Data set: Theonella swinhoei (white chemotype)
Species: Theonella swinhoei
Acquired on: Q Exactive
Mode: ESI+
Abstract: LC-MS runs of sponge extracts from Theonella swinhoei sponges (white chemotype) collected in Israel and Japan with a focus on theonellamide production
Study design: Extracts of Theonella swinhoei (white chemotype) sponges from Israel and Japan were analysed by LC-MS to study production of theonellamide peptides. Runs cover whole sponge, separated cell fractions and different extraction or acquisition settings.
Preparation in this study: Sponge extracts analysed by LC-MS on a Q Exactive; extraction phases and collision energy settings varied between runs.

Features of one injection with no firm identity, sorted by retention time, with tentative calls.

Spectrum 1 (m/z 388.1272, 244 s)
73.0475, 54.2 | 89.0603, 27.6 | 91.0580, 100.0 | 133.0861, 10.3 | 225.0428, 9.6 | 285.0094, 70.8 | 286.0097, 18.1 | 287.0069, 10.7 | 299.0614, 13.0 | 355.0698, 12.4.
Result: Reads as siloxane background ion. Estimated probability 0.95.

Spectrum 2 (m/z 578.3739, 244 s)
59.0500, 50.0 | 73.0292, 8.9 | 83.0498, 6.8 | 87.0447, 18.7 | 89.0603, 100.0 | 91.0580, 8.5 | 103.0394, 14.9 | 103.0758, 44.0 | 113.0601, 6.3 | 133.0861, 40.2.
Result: Fragments with one fitting formula: 103.0758 C5H11O2+, 89.0603 C4H9O2+, 59.0500 C3H7O+. No formula scored well. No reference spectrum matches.

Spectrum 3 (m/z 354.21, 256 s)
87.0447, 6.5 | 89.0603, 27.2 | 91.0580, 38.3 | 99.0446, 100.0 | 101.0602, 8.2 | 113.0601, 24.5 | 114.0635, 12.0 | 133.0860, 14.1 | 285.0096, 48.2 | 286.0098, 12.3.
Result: Fragments with one fitting formula: 113.0601 C6H9O2+, 99.0446 C5H7O2+, 89.0603 C4H9O2+. No formula scored well. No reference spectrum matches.

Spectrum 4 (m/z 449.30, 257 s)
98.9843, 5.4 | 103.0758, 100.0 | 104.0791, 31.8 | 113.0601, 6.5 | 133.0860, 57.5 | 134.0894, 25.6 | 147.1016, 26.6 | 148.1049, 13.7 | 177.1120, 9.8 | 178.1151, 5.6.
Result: Fragments with one fitting formula: 113.0601 C6H9O2+, 103.0758 C5H11O2+. No formula scored well. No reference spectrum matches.

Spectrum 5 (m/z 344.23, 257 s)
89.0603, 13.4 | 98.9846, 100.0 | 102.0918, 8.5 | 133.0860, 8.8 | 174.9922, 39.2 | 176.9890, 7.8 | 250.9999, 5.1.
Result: Fragments with one fitting formula: 102.0918 C5H12NO+, 89.0603 C4H9O2+. No formula scored well. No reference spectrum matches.

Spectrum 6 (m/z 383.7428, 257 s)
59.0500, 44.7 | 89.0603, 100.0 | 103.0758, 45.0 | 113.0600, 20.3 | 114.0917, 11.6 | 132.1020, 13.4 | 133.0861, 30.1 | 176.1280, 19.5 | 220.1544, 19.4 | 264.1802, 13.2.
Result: Fragments with one fitting formula: 103.0758 C5H11O2+, 89.0603 C4H9O2+, 59.0500 C3H7O+. No formula scored well. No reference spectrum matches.

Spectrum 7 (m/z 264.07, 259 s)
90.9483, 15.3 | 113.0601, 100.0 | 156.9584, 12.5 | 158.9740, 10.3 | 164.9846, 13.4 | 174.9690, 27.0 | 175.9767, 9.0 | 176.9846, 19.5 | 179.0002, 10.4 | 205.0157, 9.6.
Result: Likely iron adduct ion: FeC7H20N4OS+. Estimated probability 0.83.

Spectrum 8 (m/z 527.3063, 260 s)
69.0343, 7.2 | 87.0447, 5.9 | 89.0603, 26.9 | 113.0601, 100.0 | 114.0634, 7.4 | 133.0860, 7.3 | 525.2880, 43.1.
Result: Fragments with one fitting formula: 113.0601 C6H9O2+, 89.0603 C4H9O2+, 69.0343 C4H5O+. No formula scored well. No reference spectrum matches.
